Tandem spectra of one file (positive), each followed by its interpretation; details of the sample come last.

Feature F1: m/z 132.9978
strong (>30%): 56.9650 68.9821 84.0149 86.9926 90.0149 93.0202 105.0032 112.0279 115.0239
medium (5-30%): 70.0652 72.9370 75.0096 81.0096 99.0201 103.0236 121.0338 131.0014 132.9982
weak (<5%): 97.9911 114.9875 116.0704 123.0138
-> Mass differences fit CO to 105.0032, CH2O2 to 86.9926, CH2O2 + H2O to 68.9821. No formula scored well. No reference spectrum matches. Eluted at 33 s.

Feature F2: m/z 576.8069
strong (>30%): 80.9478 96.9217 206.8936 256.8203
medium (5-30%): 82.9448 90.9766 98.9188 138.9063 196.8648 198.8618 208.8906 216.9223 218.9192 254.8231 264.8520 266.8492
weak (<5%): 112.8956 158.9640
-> Reads as inorganic or metal-containing ion. Eluted at 36 s.

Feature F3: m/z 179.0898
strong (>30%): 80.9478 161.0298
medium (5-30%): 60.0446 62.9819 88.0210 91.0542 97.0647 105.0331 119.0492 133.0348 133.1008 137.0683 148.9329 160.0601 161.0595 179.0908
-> Ion formula probably C6H12N4NaO+. Another ion of the same compound would help confirm this. Eluted at 36 s.

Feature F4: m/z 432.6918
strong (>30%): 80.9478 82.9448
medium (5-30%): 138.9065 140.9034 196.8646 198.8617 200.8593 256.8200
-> Reads as inorganic or metal-containing ion. Eluted at 37 s.

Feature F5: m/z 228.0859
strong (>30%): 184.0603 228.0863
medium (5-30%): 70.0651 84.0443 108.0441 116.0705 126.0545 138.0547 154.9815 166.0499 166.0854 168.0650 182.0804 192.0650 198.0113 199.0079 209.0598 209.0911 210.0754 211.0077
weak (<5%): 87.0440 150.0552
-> Ion C10H14NO5+, likely [M+H]+ of C10H13NO5; structure open. Eluted at 43 s.
Assigned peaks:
  70.0651: C4H8N+
  84.0443: C4H6NO+
  87.0440: C4H7O2+
  108.0441: C6H6NO+
  116.0705: C5H10NO2+
  126.0545: C6H8NO2+
  138.0547: C7H8NO2+ (loss of C3H6O3)
  150.0552: C8H8NO2+ (loss of C2H6O3)
  166.0499: C8H8NO3+ (loss of C2H6O2)
  166.0854: C9H12NO2+ (loss of CH2O3)
  168.0650: C8H10NO3+ (loss of C2H4O2)
  182.0804: C9H12NO3+ (loss of CH2O2)
  184.0603: C8H10NO4+ (loss of C2H4O)
  192.0650: C10H10NO3+ (loss of 2 H2O)
  210.0754: C10H12NO4+ (loss of H2O)
  228.0863: C10H14NO5+ (precursor)

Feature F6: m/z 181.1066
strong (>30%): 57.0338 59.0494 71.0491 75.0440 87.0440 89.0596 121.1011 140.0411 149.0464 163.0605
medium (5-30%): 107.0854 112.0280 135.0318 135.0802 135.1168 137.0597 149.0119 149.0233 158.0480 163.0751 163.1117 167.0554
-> Ion C7H17O5+, likely [M+H]+ of C7H16O5; structure open. Eluted at 45 s.

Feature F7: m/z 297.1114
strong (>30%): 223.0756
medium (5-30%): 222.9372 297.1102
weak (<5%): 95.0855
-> Candidate ion formulas, none certain: C18H17O4+, score 0.56. Under C18H17O4+: peaks explained: 223.0756 C15H11O2+, 95.0855 C7H11+. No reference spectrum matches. Eluted at 71 s.

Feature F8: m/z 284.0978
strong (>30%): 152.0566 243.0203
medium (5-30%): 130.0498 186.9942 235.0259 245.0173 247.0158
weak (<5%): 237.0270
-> Ion formula probably C10H14N5O5+. Eluted at 112 s.
Assigned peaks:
  130.0498: C5H8NO3+
  152.0566: C5H6N5O+
Ranked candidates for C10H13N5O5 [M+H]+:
  Guanosine, Nc1nc2c(ncn2C2OC(CO)C(O)C2O)c(=O)[nH]1 26%
  Crotonoside, Nc1nc(O)nc2c1ncn2C1OC(CO)C(O)C1O 3%
  other 71%

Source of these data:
Organism: Ovis aries
Mass spectrometer: Q Exactive
This injection: extract: 50% methanol; method: LC-MS/MS, Q Exactive, DDA; material: feces
Project: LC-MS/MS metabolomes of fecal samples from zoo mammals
